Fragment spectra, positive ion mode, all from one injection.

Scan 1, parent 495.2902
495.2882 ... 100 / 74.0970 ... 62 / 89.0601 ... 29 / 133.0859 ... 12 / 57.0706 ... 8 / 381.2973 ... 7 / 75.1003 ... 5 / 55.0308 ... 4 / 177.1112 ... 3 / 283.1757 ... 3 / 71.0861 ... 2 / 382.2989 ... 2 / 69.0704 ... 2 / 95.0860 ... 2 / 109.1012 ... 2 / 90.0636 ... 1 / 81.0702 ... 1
Candidate ion formulas, none certain: C22H43N2O10+, score 0.11. Low-mass fragments fit 89.0601 C4H9O2+, 74.0970 C4H12N+. Retention time: 10.5 min.

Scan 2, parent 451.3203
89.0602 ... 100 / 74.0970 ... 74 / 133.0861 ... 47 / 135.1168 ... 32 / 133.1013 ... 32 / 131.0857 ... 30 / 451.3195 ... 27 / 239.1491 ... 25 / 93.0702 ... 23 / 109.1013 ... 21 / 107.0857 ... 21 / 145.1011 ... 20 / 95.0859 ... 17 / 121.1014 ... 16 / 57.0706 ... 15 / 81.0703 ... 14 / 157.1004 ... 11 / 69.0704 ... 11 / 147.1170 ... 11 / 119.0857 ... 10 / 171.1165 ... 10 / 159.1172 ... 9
Ion formula probably C30H43O3+. Retention time: 10.5 min.
Peak assignments: m/z 57.0706 C4H9+ | m/z 69.0704 C5H9+ | m/z 81.0703 C6H9+ | m/z 93.0702 C7H9+ | m/z 95.0859 C7H11+ | m/z 107.0857 C8H11+ | m/z 109.1013 C8H13+ | m/z 119.0857 C9H11+ | m/z 131.0857 C10H11+ | m/z 145.1011 C11H13+ | m/z 147.1170 C11H15+ | m/z 157.1004 C12H13+ | m/z 159.1172 C12H15+ | m/z 171.1165 C13H15+ | m/z 451.3195 C30H43O3+ precursor

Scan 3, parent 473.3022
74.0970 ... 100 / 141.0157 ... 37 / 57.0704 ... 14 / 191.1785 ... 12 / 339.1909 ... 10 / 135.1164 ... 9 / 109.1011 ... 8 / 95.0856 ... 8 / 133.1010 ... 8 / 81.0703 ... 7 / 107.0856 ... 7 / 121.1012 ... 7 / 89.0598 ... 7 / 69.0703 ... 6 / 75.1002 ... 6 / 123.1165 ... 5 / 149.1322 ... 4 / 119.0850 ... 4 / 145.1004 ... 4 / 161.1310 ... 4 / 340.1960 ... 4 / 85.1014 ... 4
Ion formula probably C30H42NaO3+. Another ion of the same compound would help confirm this. Much of the strong signal is not assigned to this ion. Retention time: 10.5 min.

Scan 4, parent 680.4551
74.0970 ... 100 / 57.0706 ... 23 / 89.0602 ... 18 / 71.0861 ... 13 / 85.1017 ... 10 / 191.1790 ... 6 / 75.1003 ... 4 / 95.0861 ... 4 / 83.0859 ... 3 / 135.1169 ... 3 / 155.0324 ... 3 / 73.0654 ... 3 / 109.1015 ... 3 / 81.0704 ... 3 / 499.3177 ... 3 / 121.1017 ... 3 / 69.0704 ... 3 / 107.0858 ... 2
Low-mass fragments fit 89.0602 C4H9O2+, 85.1017 C6H13+. Retention time: 10.5 min.

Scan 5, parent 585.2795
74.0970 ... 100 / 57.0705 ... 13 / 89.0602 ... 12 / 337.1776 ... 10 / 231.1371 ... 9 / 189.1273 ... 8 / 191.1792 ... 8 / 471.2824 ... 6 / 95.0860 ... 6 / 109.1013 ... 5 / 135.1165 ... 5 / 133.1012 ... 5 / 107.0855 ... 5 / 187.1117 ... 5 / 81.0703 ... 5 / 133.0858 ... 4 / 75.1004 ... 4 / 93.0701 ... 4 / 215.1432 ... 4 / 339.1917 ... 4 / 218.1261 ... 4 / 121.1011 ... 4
Low-mass fragments fit 109.1013 C8H13+, 95.0860 C7H11+, 89.0602 C4H9O2+, 74.0970 C4H12N+. Retention time: 10.5 min.

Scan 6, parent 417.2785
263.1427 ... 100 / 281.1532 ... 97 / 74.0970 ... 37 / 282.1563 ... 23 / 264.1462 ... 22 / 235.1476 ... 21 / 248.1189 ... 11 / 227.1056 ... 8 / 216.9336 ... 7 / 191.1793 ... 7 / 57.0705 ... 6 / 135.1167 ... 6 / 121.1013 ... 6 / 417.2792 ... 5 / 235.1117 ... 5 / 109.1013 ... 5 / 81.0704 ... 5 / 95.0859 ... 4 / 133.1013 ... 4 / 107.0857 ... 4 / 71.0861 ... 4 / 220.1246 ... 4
Candidate ion formulas, none certain: C21H41N2O4S+, score 0.12. Low-mass fragments fit 74.0970 C4H12N+. Retention time: 10.5 min.

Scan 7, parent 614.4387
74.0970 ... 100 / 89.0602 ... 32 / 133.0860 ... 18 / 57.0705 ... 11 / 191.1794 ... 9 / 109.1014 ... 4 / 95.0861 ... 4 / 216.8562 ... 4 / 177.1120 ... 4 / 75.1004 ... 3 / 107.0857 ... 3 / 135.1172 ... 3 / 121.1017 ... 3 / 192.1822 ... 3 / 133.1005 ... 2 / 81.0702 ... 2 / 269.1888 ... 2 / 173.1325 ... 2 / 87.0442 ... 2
Low-mass fragments fit 89.0602 C4H9O2+. Retention time: 10.6 min.

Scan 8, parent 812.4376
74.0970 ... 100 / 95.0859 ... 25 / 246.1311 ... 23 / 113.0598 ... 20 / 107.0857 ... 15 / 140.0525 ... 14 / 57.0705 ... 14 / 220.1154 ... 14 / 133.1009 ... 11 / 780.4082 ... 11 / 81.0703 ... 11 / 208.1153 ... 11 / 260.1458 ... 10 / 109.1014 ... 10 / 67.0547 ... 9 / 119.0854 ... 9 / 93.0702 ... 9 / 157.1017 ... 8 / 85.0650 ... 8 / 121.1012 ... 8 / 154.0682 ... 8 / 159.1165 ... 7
Low-mass fragments fit 159.1165 C12H15+, 157.1017 C12H13+, 119.0854 C9H11+, 113.0598 C6H9O2+, 109.1014 C8H13+, 107.0857 C8H11+, 95.0859 C7H11+, 93.0702 C7H9+, 85.0650 C5H9O+, 81.0703 C6H9+, 74.0970 C4H12N+, 67.0547 C5H7+. Retention time: 10.6 min.

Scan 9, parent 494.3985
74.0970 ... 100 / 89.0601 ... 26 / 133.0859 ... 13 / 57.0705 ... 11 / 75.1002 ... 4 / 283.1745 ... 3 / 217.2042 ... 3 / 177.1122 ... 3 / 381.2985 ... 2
Ion formula probably C33H52NO2+. Retention time: 10.6 min.
Peak assignments: m/z 57.0705 C4H9+ | m/z 74.0970 C4H12N+

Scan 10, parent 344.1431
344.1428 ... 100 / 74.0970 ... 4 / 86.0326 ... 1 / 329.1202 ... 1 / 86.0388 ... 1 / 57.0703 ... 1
Candidate ion formulas, none certain: C26H18N+, score 0.83. Low-mass fragments fit 74.0970 C4H12N+, 57.0703 C4H9+. Retention time: 10.6 min.

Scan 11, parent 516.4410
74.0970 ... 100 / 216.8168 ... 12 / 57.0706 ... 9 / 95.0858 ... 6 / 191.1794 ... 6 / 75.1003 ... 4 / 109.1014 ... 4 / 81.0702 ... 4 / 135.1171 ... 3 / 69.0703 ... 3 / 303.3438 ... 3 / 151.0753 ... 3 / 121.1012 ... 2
Ion formula probably C33H58NO3+. Class: Steroids and steroid derivatives. Retention time: 10.6 min.
Peak assignments: m/z 57.0706 C4H9+ | m/z 74.0970 C4H12N+ | m/z 95.0858 C7H11+ | m/z 191.1794 C14H23+

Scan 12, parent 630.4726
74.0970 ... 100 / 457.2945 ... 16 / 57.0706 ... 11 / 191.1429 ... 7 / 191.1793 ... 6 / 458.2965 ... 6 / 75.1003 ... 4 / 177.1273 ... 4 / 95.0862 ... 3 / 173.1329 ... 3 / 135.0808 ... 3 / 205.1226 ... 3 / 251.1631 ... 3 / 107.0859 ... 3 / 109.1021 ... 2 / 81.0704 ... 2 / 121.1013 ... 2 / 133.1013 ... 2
Ion formula probably C38H64NO6+. Retention time: 10.6 min.
Peak assignments: m/z 57.0706 C4H9+ | m/z 177.1273 C12H17O+ | m/z 191.1429 C13H19O+ | m/z 191.1793 C14H23+ | m/z 457.2945 C28H41O5+

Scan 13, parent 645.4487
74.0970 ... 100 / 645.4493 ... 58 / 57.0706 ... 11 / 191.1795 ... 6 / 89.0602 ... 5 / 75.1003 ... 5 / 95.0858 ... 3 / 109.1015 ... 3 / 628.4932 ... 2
Ion formula C40H62NaO5+; adduct and structure open. Another ion of the same compound would help confirm this. Much of the strong signal is not assigned to this ion. Retention time: 10.6 min.

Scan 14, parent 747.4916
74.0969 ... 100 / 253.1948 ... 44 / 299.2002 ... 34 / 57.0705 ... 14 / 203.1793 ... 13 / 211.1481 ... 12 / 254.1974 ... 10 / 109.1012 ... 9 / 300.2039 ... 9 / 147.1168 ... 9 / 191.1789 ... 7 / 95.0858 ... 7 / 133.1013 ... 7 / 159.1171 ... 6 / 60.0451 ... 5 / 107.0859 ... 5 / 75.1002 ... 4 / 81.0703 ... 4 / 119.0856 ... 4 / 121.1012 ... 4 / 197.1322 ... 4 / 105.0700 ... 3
Candidate ion formulas, none certain: C38H72N2O10P+, score 0.46. Low-mass fragments fit 159.1171 C12H15+, 147.1168 C11H15+, 109.1012 C8H13+, 95.0858 C7H11+, 74.0969 C4H12N+. Retention time: 10.6 min.

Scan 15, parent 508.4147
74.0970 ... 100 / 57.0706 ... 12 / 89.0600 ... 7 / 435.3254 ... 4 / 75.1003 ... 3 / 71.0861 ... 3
Ion formula probably C34H54NO2+. Another ion of the same compound would help confirm this. Retention time: 10.6 min.
Peak assignments: m/z 57.0706 C4H9+ | m/z 74.0970 C4H12N+

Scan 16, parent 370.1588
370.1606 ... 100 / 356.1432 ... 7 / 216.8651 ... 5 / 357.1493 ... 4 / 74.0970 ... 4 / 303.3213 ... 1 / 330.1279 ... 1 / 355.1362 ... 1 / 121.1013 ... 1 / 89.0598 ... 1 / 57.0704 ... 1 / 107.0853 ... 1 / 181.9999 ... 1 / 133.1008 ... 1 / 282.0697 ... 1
Low-mass fragments fit 107.0853 C8H11+, 89.0598 C4H9O2+, 57.0704 C4H9+. Retention time: 10.6 min.

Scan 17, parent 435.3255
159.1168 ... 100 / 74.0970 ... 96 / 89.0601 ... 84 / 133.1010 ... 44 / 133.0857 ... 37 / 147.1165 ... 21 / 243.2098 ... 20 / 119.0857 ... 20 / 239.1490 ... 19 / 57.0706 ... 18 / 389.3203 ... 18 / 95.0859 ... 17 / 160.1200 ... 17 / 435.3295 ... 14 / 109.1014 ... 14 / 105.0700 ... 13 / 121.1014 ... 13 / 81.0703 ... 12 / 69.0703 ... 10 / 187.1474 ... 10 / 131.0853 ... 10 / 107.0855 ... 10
Ion formula probably C30H43O2+. Another ion of the same compound would help confirm this. Retention time: 10.7 min.
Peak assignments: m/z 57.0706 C4H9+ | m/z 69.0703 C5H9+ | m/z 81.0703 C6H9+ | m/z 95.0859 C7H11+ | m/z 105.0700 C8H9+ | m/z 107.0855 C8H11+ | m/z 109.1014 C8H13+ | m/z 119.0857 C9H11+ | m/z 131.0853 C10H11+ | m/z 147.1165 C11H15+ | m/z 159.1168 C12H15+ | m/z 187.1474 C14H19+ | m/z 389.3203 C29H41+ loss of CH2O2 | m/z 435.3295 C30H43O2+ precursor

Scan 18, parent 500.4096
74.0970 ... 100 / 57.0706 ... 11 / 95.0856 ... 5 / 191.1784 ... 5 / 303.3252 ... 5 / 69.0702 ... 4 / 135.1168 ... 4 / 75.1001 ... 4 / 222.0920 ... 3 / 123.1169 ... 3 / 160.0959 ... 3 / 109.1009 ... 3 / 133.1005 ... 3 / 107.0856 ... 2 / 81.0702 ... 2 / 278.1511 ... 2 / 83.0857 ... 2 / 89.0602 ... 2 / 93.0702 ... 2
Ion formula probably C32H54NO3+. Retention time: 10.7 min.
Peak assignments: m/z 57.0706 C4H9+ | m/z 74.0970 C4H12N+ | m/z 95.0856 C7H11+

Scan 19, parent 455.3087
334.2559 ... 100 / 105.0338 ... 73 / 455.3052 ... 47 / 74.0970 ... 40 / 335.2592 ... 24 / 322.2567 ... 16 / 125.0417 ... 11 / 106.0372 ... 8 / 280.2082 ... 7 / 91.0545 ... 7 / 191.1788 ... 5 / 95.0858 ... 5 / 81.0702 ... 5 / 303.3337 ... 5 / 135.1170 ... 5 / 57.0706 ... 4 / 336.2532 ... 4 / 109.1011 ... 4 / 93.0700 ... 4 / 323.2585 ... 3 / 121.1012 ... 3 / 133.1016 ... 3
Low-mass fragments fit 95.0858 C7H11+, 91.0545 C7H7+, 74.0970 C4H12N+. Retention time: 10.7 min.

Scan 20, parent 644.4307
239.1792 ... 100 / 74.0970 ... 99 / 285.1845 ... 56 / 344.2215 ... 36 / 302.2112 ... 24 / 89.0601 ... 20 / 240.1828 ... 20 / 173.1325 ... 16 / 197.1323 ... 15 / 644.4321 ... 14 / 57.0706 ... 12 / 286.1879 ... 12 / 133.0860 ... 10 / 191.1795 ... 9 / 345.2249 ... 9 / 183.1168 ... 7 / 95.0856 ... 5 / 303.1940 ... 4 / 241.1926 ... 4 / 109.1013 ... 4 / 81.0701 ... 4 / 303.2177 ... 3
Low-mass fragments fit 173.1325 C13H17+, 89.0601 C4H9O2+, 74.0970 C4H12N+. Retention time: 10.7 min.

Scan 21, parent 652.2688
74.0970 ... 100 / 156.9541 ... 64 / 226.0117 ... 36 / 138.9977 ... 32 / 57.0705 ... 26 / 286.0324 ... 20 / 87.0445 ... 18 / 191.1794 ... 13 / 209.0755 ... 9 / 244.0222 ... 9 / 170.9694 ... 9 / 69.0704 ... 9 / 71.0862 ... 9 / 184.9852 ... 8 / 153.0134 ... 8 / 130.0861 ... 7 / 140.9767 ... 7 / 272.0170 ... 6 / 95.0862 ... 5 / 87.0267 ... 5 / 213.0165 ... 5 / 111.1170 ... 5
Low-mass fragments fit 130.0861 C6H12NO2+, 111.1170 C8H15+, 87.0445 C4H7O2+, 74.0970 C4H12N+, 69.0704 C5H9+. Retention time: 10.7 min.

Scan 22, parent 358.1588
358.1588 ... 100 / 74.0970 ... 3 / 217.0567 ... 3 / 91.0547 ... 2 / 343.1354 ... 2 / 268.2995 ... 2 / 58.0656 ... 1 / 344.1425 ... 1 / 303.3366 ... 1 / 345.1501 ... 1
Low-mass fragments fit 91.0547 C7H7+, 58.0656 C3H8N+. Retention time: 10.7 min.

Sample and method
Source given for the study: environmental samples
MS platform: Q Exactive HF
Preparation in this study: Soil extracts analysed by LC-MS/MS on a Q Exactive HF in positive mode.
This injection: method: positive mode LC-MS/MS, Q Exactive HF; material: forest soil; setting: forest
Project: Tuebingen Forest Soil Meta-Metabolome
